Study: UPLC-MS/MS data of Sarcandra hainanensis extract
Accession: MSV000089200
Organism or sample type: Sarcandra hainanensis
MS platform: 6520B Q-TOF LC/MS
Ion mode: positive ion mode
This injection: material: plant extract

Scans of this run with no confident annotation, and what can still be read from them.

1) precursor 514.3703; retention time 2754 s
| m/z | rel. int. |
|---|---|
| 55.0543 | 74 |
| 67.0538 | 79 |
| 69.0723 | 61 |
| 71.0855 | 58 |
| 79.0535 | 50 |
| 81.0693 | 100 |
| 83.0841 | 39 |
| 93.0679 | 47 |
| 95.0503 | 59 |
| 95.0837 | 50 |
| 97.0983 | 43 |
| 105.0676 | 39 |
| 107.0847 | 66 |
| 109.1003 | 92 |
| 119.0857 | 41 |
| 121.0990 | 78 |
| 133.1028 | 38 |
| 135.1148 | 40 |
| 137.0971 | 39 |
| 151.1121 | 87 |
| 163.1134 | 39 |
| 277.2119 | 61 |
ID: Low-mass fragments fit 151.1121 C10H15O+, 119.0857 C9H11+, 109.1003 C8H13+, 107.0847 C8H11+, 83.0841 C6H11+, 81.0693 C6H9+, 79.0535 C6H7+, 71.0855 C5H11+, 67.0538 C5H7+, 55.0543 C4H7+.

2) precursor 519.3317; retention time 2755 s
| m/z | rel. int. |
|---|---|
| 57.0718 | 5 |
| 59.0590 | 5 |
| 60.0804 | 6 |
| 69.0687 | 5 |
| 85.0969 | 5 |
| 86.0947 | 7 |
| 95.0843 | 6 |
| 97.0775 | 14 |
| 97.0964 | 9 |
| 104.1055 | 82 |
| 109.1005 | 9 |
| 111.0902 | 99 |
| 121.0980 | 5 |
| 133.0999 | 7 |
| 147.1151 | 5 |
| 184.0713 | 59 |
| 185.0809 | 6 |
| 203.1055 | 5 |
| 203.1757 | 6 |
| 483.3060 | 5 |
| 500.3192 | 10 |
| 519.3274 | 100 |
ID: Low-mass fragments fit 109.1005 C8H13+, 104.1055 C5H14NO+, 69.0687 C5H9+, 60.0804 C3H10N+, 59.0590 C2H7N2+. Commonly read as 104.1055 (choline), though other structures fit.

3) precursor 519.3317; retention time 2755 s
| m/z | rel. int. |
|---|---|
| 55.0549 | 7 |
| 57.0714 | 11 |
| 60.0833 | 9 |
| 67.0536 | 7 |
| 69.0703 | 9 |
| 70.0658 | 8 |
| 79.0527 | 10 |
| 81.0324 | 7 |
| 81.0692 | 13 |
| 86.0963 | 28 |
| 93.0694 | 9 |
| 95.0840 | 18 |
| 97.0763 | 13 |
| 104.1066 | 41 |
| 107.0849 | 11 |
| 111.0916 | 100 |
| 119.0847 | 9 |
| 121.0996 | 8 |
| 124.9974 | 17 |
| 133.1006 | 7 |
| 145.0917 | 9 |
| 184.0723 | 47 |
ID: Low-mass fragments fit 133.1006 C10H13+, 119.0847 C9H11+, 111.0916 C6H11N2+, 107.0849 C8H11+, 104.1066 C5H14NO+, 97.0763 C5H9N2+, 93.0694 C7H9+, 86.0963 C5H12N+, 81.0692 C6H9+, 70.0658 C4H8N+, 69.0703 C5H9+, 67.0536 C5H7+, 55.0549 C4H7+. Commonly read as 104.1066 (choline), though other structures fit.

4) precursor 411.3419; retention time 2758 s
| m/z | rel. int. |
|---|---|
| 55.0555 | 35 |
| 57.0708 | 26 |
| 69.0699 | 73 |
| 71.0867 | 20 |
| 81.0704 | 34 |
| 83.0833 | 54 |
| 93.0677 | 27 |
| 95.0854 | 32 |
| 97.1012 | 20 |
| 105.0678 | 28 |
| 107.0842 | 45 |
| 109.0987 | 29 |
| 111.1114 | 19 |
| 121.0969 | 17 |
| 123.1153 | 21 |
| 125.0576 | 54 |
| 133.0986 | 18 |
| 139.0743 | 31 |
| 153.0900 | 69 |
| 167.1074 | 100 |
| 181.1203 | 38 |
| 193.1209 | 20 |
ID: Low-mass fragments fit 97.1012 C7H13+, 95.0854 C7H11+, 81.0704 C6H9+, 69.0699 C5H9+, 57.0708 C4H9+.

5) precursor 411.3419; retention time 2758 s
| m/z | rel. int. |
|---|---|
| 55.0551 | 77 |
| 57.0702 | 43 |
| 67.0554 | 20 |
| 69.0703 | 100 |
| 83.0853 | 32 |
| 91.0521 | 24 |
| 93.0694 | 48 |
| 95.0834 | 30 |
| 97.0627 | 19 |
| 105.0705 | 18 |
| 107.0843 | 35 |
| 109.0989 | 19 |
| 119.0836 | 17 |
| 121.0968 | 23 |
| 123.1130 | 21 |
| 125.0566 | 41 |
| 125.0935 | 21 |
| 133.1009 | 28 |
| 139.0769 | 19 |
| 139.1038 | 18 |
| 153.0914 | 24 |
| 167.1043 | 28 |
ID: Low-mass fragments fit 153.0914 C9H13O2+, 133.1009 C10H13+, 105.0705 C8H9+, 93.0694 C7H9+, 83.0853 C6H11+, 69.0703 C5H9+, 57.0702 C4H9+, 55.0551 C4H7+.

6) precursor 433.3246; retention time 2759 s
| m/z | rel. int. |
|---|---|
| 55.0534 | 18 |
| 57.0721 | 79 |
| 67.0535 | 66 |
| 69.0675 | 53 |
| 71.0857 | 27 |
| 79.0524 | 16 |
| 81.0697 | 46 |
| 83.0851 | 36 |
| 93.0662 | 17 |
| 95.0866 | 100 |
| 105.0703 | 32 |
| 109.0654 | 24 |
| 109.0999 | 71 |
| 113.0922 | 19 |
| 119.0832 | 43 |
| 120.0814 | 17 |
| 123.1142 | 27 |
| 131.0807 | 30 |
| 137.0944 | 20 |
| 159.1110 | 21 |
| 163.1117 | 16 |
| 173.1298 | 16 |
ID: Low-mass fragments fit 163.1117 C11H15O+, 120.0814 C8H10N+, 109.0654 C7H9O+, 105.0703 C8H9+, 83.0851 C6H11+, 81.0697 C6H9+, 71.0857 C5H11+, 67.0535 C5H7+, 55.0534 C4H7+. Commonly read as 120.0814 (phenylalanine immonium), though other structures fit.

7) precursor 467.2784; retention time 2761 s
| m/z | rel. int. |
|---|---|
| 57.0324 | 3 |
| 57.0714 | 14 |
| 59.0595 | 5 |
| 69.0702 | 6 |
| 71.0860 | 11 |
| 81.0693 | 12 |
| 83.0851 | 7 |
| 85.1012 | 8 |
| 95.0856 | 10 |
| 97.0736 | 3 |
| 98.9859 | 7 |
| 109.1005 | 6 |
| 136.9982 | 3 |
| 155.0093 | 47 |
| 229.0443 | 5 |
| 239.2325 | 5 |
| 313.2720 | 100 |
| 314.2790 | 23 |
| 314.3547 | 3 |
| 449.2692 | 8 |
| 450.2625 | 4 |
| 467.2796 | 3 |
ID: Ion formula probably C22H44O8P+. Class: Glycerophospholipids.
Annotated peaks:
  69.0702 = C5H9+
  71.0860 = C5H11+
  81.0693 = C6H9+
  83.0851 = C6H11+
  85.1012 = C6H13+
  95.0856 = C7H11+
  109.1005 = C8H13+
  155.0093 = C3H8O5P+
  229.0443 = C6H14O7P+
  313.2720 = C19H37O3+
  467.2796 = C22H44O8P+ (precursor)

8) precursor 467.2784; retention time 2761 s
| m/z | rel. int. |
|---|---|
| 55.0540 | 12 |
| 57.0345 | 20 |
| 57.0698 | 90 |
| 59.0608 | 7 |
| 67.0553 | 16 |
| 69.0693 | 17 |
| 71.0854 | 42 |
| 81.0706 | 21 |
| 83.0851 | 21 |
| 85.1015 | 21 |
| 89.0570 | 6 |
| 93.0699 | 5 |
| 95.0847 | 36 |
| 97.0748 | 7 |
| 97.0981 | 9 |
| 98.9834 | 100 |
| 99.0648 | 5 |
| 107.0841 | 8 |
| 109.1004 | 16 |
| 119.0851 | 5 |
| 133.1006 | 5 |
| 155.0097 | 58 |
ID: Ion formula probably C22H44O8P+. This ion alone may not settle the call.
Annotated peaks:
  55.0540 = C4H7+
  57.0345 = C3H5O+
  57.0698 = C4H9+
  69.0693 = C5H9+
  71.0854 = C5H11+
  81.0706 = C6H9+
  83.0851 = C6H11+
  85.1015 = C6H13+
  93.0699 = C7H9+
  95.0847 = C7H11+
  98.9834 = H4O4P+
  107.0841 = C8H11+
  109.1004 = C8H13+
  119.0851 = C9H11+
  133.1006 = C10H13+
  155.0097 = C3H8O5P+

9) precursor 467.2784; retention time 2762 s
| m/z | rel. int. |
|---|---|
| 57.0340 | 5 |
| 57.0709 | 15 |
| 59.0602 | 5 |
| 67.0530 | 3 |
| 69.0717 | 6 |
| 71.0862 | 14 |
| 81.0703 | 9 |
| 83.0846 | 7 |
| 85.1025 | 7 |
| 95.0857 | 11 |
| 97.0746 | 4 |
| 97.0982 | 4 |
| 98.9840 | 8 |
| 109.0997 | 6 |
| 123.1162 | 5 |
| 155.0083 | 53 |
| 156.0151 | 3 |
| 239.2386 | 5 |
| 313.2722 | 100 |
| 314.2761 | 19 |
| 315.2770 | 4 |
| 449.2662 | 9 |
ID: Ion formula probably C22H44O8P+. Class: Glycerophospholipids.
Annotated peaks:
  57.0340 = C3H5O+
  71.0862 = C5H11+
  81.0703 = C6H9+
  83.0846 = C6H11+
  95.0857 = C7H11+
  98.9840 = H4O4P+
  109.0997 = C8H13+
  123.1162 = C9H15+
  313.2722 = C19H37O3+
  449.2662 = C22H42O7P+

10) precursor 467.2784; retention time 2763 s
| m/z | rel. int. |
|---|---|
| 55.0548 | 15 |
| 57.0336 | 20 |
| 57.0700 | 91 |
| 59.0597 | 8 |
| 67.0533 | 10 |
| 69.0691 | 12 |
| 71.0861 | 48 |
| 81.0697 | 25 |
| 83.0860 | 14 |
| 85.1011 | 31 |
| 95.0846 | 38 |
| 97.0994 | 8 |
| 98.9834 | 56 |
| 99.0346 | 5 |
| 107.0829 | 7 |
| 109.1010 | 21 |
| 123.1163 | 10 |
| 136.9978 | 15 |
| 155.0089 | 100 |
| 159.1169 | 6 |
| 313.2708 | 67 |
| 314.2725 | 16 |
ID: Ion formula probably C22H44O8P+.
Annotated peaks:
  55.0548 = C4H7+
  57.0336 = C3H5O+
  57.0700 = C4H9+
  67.0533 = C5H7+
  69.0691 = C5H9+
  71.0861 = C5H11+
  81.0697 = C6H9+
  83.0860 = C6H11+
  85.1011 = C6H13+
  95.0846 = C7H11+
  97.0994 = C7H13+
  98.9834 = H4O4P+
  109.1010 = C8H13+
  123.1163 = C9H15+
  155.0089 = C3H8O5P+
  159.1169 = C12H15+
  313.2708 = C19H37O3+

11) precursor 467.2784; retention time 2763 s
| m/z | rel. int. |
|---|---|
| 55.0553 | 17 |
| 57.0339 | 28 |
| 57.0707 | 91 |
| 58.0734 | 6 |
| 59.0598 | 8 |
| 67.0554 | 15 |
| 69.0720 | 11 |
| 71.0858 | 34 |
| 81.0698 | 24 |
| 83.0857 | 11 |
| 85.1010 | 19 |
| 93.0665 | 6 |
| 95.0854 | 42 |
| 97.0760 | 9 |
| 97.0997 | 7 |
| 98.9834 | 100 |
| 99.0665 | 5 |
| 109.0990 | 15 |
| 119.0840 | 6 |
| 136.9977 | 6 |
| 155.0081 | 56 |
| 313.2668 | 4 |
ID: Low-mass fragments fit 97.0997 C7H13+, 97.0760 C5H9N2+, 95.0854 C7H11+, 85.1010 C6H13+, 83.0857 C6H11+, 81.0698 C6H9+, 71.0858 C5H11+, 59.0598 C2H7N2+, 57.0707 C4H9+, 57.0339 C3H5O+.

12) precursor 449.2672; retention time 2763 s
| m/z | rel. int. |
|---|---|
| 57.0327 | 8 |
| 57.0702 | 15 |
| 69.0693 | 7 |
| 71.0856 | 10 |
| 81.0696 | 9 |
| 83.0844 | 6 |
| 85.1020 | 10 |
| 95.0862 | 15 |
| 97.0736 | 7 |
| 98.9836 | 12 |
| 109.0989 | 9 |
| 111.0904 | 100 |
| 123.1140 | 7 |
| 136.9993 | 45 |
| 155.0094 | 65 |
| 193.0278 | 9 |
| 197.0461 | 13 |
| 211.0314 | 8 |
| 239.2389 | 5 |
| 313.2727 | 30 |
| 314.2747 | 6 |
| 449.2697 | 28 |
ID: Low-mass fragments fit 95.0862 C7H11+, 85.1020 C6H13+, 83.0844 C6H11+, 81.0696 C6H9+, 71.0856 C5H11+, 69.0693 C5H9+, 57.0702 C4H9+, 57.0327 C3H5O+.

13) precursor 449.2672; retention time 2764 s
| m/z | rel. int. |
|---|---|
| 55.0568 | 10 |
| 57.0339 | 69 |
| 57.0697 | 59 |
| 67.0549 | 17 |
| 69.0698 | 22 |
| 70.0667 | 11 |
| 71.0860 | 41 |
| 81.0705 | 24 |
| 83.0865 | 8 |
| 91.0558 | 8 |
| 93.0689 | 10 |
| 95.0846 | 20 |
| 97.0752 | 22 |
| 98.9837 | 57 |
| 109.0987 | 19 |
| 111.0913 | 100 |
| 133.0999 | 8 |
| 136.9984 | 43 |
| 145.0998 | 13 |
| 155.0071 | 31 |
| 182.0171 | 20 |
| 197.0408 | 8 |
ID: Low-mass fragments fit 111.0913 C6H11N2+, 97.0752 C5H9N2+, 81.0705 C6H9+, 71.0860 C5H11+, 69.0698 C5H9+, 67.0549 C5H7+, 57.0697 C4H9+, 57.0339 C3H5O+.

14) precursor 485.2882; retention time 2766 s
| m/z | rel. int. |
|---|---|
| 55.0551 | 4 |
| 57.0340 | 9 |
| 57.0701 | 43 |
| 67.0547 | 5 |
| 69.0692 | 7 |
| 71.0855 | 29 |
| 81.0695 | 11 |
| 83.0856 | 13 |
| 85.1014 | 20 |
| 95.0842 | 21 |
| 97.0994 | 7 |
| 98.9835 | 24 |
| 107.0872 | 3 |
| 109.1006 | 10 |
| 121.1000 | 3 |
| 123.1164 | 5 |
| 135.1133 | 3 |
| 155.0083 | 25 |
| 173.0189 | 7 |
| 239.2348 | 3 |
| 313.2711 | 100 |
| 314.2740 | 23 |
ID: A weak lead: LPG 16:0, C22H45O9P, [M+H]+. This scan alone may not settle the call.
Annotated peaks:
  55.0551 = C4H7+
  57.0340 = C3H5O+
  57.0701 = C4H9+
  67.0547 = C5H7+
  69.0692 = C5H9+
  71.0855 = C5H11+
  81.0695 = C6H9+
  83.0856 = C6H11+
  85.1014 = C6H13+
  95.0842 = C7H11+
  97.0994 = C7H13+
  98.9835 = H4O4P+
  109.1006 = C8H13+
  123.1164 = C9H15+
  155.0083 = C3H8O5P+
  173.0189 = C3H10O6P+
  313.2711 = C19H37O3+

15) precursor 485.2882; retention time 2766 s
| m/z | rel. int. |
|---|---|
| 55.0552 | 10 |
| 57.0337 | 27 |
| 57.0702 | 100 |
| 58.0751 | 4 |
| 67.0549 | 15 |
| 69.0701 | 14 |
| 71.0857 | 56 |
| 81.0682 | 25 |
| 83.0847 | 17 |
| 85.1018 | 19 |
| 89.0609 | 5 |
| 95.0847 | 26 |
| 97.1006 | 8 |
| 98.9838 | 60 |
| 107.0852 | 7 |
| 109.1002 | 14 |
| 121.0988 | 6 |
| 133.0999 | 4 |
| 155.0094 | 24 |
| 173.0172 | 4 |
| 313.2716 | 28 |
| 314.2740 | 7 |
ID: A weak lead: LPG 16:0, C22H45O9P, [M+H]+. This scan alone may not settle the call.
Annotated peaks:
  57.0337 = C3H5O+
  57.0702 = C4H9+
  67.0549 = C5H7+
  69.0701 = C5H9+
  71.0857 = C5H11+
  81.0682 = C6H9+
  83.0847 = C6H11+
  85.1018 = C6H13+
  95.0847 = C7H11+
  97.1006 = C7H13+
  98.9838 = H4O4P+
  107.0852 = C8H11+
  109.1002 = C8H13+
  155.0094 = C3H8O5P+
  313.2716 = C19H37O3+
